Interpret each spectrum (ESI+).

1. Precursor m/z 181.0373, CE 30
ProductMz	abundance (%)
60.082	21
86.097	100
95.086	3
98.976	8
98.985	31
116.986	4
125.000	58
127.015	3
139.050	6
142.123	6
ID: Unknown. The spectrum may be mixed. Observed at 0.9 min.

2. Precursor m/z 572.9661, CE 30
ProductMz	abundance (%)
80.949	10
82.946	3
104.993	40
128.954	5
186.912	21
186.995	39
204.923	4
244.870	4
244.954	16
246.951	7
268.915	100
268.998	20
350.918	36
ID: Reads as inorganic or metal-containing ion. Estimated probability 0.80. Observed at 1.1 min.

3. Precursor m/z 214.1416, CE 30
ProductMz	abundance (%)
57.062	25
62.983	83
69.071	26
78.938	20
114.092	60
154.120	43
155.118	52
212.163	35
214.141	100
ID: Best ion formula, uncertain: C9H21NNaO3+. This ion alone may not settle the call. Observed at 1.2 min.

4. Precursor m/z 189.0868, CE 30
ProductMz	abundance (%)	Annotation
84.045	59	C4H6NO+ loss of C3H7NO3
102.055	9	C4H8NO2+ loss of C3H5NO2
130.050	100	C5H8NO3+ loss of C2H5NO
131.054	6
148.060	11	C5H10NO4+ loss of C2H3N
149.023	4
170.154	9
ID: Tentatively Aceglutamide, CC(=O)NC(CCC(N)=O)C(=O)O (C7H12N2O4, [M+H]+). Class: Carboxylic acids and derivatives. Estimated probability 0.66. Observed at 0.9 min.
Possible structures for C7H12N2O4 [M+H]+ (probability): 0.66 Aceglutamide, CC(=O)NC(CCC(N)=O)C(=O)O | 0.34 something else

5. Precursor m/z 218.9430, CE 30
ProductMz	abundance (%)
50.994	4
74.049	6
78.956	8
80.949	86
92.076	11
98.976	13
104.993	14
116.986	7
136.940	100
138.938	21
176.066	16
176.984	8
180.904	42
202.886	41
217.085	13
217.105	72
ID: Reads as inorganic or metal-containing ion. Estimated probability 0.80. Observed at 1.1 min.

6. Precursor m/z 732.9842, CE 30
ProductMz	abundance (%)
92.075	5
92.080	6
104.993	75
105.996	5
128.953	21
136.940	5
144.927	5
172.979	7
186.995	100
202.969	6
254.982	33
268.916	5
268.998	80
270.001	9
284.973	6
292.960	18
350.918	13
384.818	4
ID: Reads as salt cluster ion (C16H21O16F3Na9+). Estimated probability 0.78. Observed at 1.1 min.

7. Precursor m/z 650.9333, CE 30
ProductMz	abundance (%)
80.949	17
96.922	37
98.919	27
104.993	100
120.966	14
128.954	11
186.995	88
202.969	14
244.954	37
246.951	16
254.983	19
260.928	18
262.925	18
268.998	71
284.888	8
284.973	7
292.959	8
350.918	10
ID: Reads as inorganic or metal-containing ion. Estimated probability 0.65. The spectrum may be mixed. Observed at 1.0 min.

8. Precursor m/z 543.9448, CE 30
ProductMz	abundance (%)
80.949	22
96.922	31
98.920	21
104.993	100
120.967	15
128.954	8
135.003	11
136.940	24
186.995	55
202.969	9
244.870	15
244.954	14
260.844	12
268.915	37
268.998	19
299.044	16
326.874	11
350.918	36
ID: Reads as inorganic or metal-containing ion. Estimated probability 0.65. Observed at 1.0 min.

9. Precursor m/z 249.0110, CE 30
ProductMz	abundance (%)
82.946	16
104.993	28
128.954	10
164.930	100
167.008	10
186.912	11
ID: Reads as inorganic or metal-containing ion. Estimated probability 0.65. Observed at 1.1 min.

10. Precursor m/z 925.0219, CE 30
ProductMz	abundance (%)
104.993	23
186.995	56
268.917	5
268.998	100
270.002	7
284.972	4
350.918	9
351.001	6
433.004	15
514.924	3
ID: Reads as salt cluster ion (C22H33O22Na12+). Estimated probability 0.71. Observed at 1.1 min.

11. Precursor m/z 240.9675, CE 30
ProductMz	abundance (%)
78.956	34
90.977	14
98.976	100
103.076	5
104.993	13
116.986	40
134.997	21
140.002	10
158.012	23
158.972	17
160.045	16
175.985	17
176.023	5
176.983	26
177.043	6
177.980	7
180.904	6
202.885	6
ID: Reads as inorganic or metal-containing ion. Estimated probability 0.65. The spectrum may be mixed. Observed at 1.2 min.

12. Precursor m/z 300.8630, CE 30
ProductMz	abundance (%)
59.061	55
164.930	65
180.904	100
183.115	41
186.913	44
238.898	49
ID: Reads as inorganic or metal-containing ion. Estimated probability 0.65. The spectrum may be mixed. Observed at 1.6 min.

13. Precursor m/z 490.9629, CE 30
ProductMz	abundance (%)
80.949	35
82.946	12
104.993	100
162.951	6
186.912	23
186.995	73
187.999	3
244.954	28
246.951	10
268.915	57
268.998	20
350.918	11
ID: Reads as salt cluster ion (C10H15O10ClNa7+). Estimated probability 0.83. Observed at 1.1 min.

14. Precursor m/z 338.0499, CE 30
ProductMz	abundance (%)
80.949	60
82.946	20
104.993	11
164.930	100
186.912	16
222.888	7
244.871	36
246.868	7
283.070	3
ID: Reads as inorganic or metal-containing ion. Estimated probability 0.65. The spectrum may be mixed. Observed at 1.0 min.

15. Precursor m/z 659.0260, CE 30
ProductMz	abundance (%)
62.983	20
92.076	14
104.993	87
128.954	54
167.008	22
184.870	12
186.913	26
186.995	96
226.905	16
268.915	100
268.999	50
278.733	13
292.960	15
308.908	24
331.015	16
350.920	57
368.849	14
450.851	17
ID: Reads as inorganic or metal-containing ion. Estimated probability 0.65. Observed at 1.1 min.

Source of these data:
Organism or sample type: Homo sapiens
Instrument: Thermo Q Exactive Orbitrap
Material: cultured cells
Genotype: IFITM3 overexpression
Strain: K562
Run details: chromatography: Reversed phase; ACQUITY UPLC HSS T3 (150 x 2.1mm,1.8um); group: K562 Oe-IFITM3
Study: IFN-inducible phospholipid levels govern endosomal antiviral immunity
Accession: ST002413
